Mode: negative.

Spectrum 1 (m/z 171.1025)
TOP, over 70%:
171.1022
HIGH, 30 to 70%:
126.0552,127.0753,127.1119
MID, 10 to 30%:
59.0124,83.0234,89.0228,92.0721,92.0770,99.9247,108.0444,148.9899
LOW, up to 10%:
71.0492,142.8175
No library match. Formula: undetermined. Mass differences fit CO2 to 127.1119. The spectrum may be mixed. RT 15.4 min. Energy setting: 24.

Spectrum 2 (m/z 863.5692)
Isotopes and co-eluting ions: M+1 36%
TOP, over 70%:
92.0758
HIGH, 30 to 70%:
92.0704,241.0117 [C6H10O8P-],259.9939,281.2499 [C18H33O2-],306.7195,601.0393,632.9541
MID, 10 to 30%:
80.0284
Likely formula C45H85O13P ([M-H]-, ion C45H84O13P-). RT 15.4 min. Energy setting: 24.

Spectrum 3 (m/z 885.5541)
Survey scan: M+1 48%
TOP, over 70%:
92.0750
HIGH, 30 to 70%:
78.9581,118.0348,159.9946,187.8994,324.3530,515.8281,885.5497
Best ion formula, uncertain: C45H83NaO13P-. Another ion of the same compound would help confirm this. RT 15.4 min. Energy setting: 24.

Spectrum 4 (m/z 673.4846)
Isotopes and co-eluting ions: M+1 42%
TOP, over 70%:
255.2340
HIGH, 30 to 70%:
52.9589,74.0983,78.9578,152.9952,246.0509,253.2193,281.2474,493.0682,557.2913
Likely formula C37H71O8P ([M-H]-, ion C37H70O8P-). RT 15.4 min. Energy setting: 24.

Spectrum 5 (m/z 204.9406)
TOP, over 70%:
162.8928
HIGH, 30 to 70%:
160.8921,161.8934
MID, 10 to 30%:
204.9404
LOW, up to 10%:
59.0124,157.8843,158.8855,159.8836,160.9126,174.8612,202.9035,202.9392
Reads as inorganic or metal-containing ion. A better scan would help confirm this. The spectrum may be mixed. RT 15.5 min. Energy setting: 24.

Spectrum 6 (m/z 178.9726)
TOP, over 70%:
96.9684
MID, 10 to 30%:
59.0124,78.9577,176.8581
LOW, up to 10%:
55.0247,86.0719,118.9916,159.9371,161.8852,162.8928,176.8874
Reads as inorganic or metal-containing ion. The spectrum may be mixed. RT 15.5 min. Energy setting: 24.

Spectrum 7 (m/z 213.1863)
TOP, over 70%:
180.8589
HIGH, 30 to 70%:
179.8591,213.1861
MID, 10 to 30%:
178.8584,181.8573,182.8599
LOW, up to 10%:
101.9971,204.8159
Reads as inorganic or metal-containing ion. The spectrum may be mixed. RT 15.6 min. Energy setting: 24.

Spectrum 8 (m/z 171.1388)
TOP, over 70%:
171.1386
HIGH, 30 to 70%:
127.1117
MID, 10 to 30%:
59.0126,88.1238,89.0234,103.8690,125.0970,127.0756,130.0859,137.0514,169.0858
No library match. Formula: undetermined. The spectrum may be mixed. RT 15.7 min. Energy setting: 24.

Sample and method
Source: Homo sapiens
Mass spectrometer: Thermo Q Exactive Orbitrap
Genotype: IFITM3 overexpression
Strain: THP1
Material: cultured cells
This injection: chromatography: Reversed phase; ACQUITY UPLC HSS T3 (150 x 2.1mm,1.8um); group: THP1 Oe-IFITM3
Project: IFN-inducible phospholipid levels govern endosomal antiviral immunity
